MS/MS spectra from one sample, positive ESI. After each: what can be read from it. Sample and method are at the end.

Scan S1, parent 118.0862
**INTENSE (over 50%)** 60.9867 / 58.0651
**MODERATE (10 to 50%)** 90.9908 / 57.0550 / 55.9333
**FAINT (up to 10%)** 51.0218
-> Tentative composition C5H12NO2+. Much of the strong signal is not assigned to this ion. RT 0.1 min.

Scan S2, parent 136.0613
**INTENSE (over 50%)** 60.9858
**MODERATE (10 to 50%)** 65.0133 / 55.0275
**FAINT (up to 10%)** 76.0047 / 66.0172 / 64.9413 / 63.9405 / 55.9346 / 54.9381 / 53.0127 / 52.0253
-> Ion formula C5H6N5+; adduct and structure open. Much of the strong signal is not assigned to this ion. RT 0.5 min.

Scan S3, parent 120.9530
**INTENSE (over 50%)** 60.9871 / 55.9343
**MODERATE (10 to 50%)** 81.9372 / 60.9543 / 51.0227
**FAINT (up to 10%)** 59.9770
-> Likely inorganic or metal-containing ion. A better scan would help confirm this. (p = 0.78). RT 0.2 min.

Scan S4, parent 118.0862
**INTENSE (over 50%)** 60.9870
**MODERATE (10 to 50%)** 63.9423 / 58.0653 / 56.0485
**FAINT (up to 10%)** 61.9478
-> Tentative composition C5H12NO2+. Much of the strong signal is not assigned to this ion. RT 0.0 min.

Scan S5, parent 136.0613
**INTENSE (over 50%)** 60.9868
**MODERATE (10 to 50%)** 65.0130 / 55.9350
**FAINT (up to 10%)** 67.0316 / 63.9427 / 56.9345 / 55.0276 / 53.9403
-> Ion formula C5H6N5+; adduct and structure open. Much of the strong signal is not assigned to this ion. RT 0.5 min.

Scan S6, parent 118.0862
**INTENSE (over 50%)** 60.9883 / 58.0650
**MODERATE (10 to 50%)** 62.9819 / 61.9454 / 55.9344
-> Ion formula C5H12NO2+; adduct and structure open. Much of the strong signal is not assigned to this ion. RT 0.4 min.

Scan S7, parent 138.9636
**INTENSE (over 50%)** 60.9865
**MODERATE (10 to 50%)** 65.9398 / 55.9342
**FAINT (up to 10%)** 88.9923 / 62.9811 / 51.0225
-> Likely inorganic or metal-containing ion. (p = 0.80). RT 0.5 min.

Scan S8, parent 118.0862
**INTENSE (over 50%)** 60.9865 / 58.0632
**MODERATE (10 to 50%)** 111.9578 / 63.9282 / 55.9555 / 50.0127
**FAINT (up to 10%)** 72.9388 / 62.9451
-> Ion formula C5H12NO2+; adduct and structure open. A better scan would help confirm this. Much of the strong signal is not assigned to this ion. RT 0.1 min.

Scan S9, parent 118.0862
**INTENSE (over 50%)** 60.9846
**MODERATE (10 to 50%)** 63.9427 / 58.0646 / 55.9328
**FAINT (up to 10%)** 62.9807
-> Ion formula C5H12NO2+; adduct and structure open. Much of the strong signal is not assigned to this ion. RT 0.4 min.

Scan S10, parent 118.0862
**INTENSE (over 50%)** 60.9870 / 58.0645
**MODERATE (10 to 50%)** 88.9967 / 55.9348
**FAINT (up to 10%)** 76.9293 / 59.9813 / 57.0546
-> Tentative composition C5H12NO2+. Much of the strong signal is not assigned to this ion. RT 0.1 min.

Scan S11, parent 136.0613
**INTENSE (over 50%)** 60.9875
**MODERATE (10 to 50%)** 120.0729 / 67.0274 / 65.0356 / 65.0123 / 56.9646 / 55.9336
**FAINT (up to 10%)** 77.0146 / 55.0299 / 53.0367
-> Ion formula C5H6N5+; adduct and structure open. Much of the strong signal is not assigned to this ion. RT 0.4 min.

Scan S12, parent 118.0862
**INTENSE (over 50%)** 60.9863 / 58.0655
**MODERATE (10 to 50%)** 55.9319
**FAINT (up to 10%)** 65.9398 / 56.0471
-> Ion formula C5H12NO2+; adduct and structure open. Much of the strong signal is not assigned to this ion. RT 0.1 min.

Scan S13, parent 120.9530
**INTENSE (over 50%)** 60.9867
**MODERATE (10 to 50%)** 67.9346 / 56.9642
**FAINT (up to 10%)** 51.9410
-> Likely inorganic or metal-containing ion. A better scan would help confirm this. (p = 0.78). RT 0.2 min.

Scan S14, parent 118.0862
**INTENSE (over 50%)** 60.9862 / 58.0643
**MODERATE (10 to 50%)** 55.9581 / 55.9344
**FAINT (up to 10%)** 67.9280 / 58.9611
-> Tentative composition C5H12NO2+. Much of the strong signal is not assigned to this ion. RT 0.2 min.

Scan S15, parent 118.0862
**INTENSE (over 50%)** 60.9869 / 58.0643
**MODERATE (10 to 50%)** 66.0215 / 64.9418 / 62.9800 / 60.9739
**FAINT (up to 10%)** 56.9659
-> Tentative composition C5H12NO2+. Much of the strong signal is not assigned to this ion. RT 0.2 min.

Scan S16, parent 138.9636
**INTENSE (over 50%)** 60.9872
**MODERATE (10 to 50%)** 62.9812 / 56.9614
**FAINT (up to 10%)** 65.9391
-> Likely inorganic or metal-containing ion. (p = 0.80). RT 0.5 min.

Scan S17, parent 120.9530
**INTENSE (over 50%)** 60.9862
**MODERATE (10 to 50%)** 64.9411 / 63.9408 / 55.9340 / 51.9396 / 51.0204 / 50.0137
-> Likely inorganic or metal-containing ion. (p = 0.80). RT 0.1 min.

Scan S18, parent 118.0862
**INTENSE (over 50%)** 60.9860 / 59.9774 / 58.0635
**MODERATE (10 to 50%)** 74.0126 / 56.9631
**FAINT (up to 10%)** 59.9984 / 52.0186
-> Tentative composition C5H12NO2+. Much of the strong signal is not assigned to this ion. RT 0.5 min.

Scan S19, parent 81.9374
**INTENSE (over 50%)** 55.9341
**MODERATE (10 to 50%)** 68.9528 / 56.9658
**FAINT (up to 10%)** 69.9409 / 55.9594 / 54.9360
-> Likely inorganic or metal-containing ion. (p = 0.80). RT 0.2 min.

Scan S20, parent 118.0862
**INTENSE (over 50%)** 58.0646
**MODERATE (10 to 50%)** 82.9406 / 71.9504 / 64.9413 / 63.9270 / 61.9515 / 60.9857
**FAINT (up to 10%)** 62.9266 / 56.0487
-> Ion formula C5H12NO2+; adduct and structure open. Much of the strong signal is not assigned to this ion. RT 0.4 min.

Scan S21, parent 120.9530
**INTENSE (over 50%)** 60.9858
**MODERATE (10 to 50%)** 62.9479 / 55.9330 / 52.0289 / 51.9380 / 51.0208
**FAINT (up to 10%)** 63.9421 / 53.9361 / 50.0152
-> Likely inorganic or metal-containing ion. (p = 0.80). RT 0.5 min.

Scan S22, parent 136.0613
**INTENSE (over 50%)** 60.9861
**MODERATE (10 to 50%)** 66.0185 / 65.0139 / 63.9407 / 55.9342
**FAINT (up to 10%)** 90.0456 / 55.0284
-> Ion formula C5H6N5+; adduct and structure open. Much of the strong signal is not assigned to this ion. RT 0.5 min.

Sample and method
Species: Antarctic bacteria
Acquired on: Agilent QTOF
Medium: ISP4
Data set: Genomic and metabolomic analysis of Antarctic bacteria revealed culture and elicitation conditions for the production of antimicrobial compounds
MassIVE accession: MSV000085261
